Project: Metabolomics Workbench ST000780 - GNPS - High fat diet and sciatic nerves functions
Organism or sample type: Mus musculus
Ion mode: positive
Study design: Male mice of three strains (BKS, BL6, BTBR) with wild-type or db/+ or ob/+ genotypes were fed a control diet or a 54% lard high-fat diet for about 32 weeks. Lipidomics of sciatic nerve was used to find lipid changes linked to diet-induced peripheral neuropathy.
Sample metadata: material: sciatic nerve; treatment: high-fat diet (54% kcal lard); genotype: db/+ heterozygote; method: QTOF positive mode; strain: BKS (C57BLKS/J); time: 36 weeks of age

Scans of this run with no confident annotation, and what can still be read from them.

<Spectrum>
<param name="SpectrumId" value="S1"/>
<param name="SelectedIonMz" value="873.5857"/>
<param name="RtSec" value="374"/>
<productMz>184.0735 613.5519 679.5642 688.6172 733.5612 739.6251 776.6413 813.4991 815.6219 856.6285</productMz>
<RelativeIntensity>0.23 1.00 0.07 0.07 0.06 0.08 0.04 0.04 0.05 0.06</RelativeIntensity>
<assignment>"C9H12O4+•" "" "" "" "C44H77O8+ (C3H9O4P lost)" "" "" "" "" ""</assignment>
</Spectrum>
Tentative composition C47H86O12P+. Another ion of the same compound would help confirm this. Estimated probability 0.65.

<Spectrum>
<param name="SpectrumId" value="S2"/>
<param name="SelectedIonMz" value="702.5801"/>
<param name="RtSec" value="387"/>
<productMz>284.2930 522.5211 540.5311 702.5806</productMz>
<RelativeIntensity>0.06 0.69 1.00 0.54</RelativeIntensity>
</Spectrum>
Losses from the precursor: C6H10O5 to 540.5311, C6H12O6 to 522.5211.

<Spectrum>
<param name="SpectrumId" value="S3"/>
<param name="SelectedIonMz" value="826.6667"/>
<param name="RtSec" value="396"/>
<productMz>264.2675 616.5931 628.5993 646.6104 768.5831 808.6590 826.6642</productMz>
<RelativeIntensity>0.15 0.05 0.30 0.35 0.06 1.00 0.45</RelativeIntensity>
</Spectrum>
The ion is C48H92NO9+.
